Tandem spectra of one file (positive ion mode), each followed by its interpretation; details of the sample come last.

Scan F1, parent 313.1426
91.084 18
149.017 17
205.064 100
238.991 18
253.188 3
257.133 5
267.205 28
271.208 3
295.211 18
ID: Ion formula C19H21O4+; adduct and structure open. This scan alone may not settle the call. Some main peaks are unassigned, so the spectrum may be mixed. Retention 13.4 min.

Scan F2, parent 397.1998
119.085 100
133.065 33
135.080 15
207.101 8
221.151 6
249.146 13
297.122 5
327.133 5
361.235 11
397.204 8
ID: C24H29O5+; most likely C24H28O5 as [M+H]+. No structure assigned. (p = 0.73). Retention 13.9 min.
Peaks: 119.085 C9H11+ | 133.065 C9H9O+ | 135.080 C9H11O+ | 207.101 C12H15O3+ | 397.204 precursor

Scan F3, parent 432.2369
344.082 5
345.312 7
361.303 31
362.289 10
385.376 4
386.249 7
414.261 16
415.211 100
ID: Tentative composition C24H34NO6+. (p = 0.78). Retention 13.7 min.
Peaks: 415.211 C24H31O6+

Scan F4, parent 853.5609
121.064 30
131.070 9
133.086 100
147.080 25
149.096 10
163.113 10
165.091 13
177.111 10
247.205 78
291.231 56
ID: Fragments with one fitting formula: 149.096 C10H13O+, 131.070 C6H11O3+. Retention 13.7 min.

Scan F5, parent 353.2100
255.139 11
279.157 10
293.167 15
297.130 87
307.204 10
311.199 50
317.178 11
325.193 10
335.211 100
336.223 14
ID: Tentative composition C23H29O3+. Some main peaks are unassigned, so the spectrum may be mixed. Retention 13.5 min.

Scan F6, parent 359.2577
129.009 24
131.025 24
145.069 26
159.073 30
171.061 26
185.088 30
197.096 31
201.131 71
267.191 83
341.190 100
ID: Ion formula C23H35O3+; adduct and structure open. This scan alone may not settle the call. Some main peaks are unassigned, so the spectrum may be mixed. Retention 13.9 min.

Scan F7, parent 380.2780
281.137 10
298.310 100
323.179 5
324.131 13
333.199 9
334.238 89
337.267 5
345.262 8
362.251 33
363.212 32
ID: Tentative composition C22H38NO4+. Some main peaks are unassigned, so the spectrum may be mixed. Retention 13.2 min.

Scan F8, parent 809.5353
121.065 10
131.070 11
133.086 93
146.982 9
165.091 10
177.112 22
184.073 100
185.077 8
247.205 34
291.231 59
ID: Fragments with one fitting formula: 131.070 C6H11O3+, 121.065 C8H9O+. Retention 13.8 min.

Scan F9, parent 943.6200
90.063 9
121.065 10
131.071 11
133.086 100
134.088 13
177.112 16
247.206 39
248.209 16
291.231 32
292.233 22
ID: Fragments with one fitting formula: 131.071 C6H11O3+, 121.065 C8H9O+. Retention 13.8 min.

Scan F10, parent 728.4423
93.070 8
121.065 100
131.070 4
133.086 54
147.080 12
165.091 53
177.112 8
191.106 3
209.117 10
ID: Tentatively OCCOCCOCCOCCOCCOCCOCCOCCOCCOCCOCCOCCOCCOCCOc1ccccc1 (C34H62O15, [M+NH4]+). Class: Phenol ethers. (p = 0.60). Retention 14.0 min.
Possible structures for C34H62O15 [M+NH4]+ (probability): OCCOCCOCCOCCOCCOCCOCCOCCOCCOCCOCCOCCOCCOCCOc1ccccc1 60% | something else 40%
Peaks: 93.070 C7H9+ | 121.065 C8H9O+ | 131.070 C6H11O3+ | 133.086 C6H13O3+ | 147.080 C10H11O+ | 165.091 C10H13O2+ | 177.112 C8H17O4+ | 209.117 C12H17O3+

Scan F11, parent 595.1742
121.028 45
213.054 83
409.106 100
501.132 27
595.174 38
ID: Tentative composition C38H27O7+. (p = 0.58). Retention 13.4 min.
Peaks: 121.028 C7H5O2+ | 213.054 C13H9O3+ | 409.106 C26H17O5+ | 501.132 C32H21O6+ | 595.174 precursor

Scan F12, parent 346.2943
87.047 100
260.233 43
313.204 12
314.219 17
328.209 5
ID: Tentative composition C19H40NO4+. This scan alone may not settle the call. Some main peaks are unassigned, so the spectrum may be mixed. Retention 14.2 min.

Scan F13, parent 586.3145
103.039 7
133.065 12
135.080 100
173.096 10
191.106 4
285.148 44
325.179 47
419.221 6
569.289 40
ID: [M+NH4]+ of C36H40O6; a weak lead is CC(C)(c1ccc(O)cc1)c1ccc(OCC(O)COc2ccc(C(C)(C)c3ccc(OCC4CO4)cc3)cc2)cc1 or something close to it. Class: Benzene and substituted derivatives. (p = 0.50). Retention 13.7 min.
Possible structures for C36H40O6 [M+NH4]+ (probability): CC(C)(c1ccc(O)cc1)c1ccc(OCC(O)COc2ccc(C(C)(C)c3ccc(OCC4CO4)cc3)cc2)cc1 22% | CC1(C)c2ccc(cc2)OCC(O)COc2ccc(cc2)C(C)(C)c2ccc(cc2)OCC(O)COc2ccc1cc2 22% | something else 56%
Peaks: 103.039 C4H7O3+ | 133.065 C9H9O+ | 135.080 C9H11O+ | 173.096 C12H13O+ | 191.106 C12H15O2+ | 285.148 C18H21O3+ | 325.179 C21H25O3+ | 419.221 C27H31O4+ | 569.289 C36H41O6+

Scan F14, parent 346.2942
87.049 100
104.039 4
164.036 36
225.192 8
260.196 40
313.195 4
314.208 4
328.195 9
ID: Ion formula C19H40NO4+; adduct and structure open. This scan alone may not settle the call. Some main peaks are unassigned, so the spectrum may be mixed. Retention 13.2 min.

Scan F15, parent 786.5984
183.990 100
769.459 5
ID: Tentative composition C44H85NO8P+. Some main peaks are unassigned, so the spectrum may be mixed. Retention 14.1 min.

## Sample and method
Sample origin: Homo sapiens
Instrument: LTQ Orbitrap Velos
Preparation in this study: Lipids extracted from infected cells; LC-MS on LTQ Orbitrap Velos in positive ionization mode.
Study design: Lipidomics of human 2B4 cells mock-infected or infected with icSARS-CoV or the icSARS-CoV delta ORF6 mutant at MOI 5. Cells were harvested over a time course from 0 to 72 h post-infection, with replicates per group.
Dose: MOI 5
Treatment: mock infection
Time: 60 h post-infection
Strain: 2B4
Method: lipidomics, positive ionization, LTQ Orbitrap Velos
Material: cells
Data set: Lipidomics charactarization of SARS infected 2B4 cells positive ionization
